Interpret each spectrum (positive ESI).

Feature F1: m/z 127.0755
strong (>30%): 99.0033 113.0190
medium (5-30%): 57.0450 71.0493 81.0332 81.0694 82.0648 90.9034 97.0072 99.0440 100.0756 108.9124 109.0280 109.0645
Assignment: Best ion formula, uncertain: C7H11O2+. This spectrum alone may not be enough to confirm it. Observed at 0.1 min.

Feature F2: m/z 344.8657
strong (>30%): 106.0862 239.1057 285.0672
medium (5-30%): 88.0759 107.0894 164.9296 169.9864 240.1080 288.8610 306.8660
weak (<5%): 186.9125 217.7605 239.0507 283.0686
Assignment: Not annotated. Observed at 0.6 min.

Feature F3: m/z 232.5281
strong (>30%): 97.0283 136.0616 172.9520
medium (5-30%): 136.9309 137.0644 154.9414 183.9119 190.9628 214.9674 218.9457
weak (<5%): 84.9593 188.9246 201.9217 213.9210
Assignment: Likely inorganic or metal-containing ion. Confidence 0.65. Observed at 1.0 min.

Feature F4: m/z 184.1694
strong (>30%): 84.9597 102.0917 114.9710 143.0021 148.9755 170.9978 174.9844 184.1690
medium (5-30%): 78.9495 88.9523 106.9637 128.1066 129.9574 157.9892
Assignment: Mass differences fit C4H8 to 128.1066. Observed at 1.5 min.

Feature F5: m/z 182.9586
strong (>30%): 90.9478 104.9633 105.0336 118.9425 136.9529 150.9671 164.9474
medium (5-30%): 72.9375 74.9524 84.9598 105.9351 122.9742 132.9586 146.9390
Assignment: Likely inorganic or metal-containing ion. Confidence 0.80. Observed at 2.0 min.

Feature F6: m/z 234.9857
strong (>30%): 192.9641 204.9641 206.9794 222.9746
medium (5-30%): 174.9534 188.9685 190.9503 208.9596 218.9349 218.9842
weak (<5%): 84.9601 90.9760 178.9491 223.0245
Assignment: Likely inorganic or metal-containing ion. Confidence 0.65. Observed at 2.3 min.

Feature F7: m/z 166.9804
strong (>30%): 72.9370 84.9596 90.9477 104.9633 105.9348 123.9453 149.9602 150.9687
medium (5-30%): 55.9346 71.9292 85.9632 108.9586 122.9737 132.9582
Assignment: Likely inorganic or metal-containing ion. Confidence 0.80. Observed at 2.8 min.

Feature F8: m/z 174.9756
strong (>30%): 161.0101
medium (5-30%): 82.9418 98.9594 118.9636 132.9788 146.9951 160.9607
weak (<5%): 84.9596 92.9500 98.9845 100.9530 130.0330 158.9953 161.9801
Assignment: Likely inorganic or metal-containing ion. Confidence 0.80. Observed at 3.0 min.

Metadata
Source given for the study: Mus musculus
Mass spectrometer: Q Exactive HF
Project: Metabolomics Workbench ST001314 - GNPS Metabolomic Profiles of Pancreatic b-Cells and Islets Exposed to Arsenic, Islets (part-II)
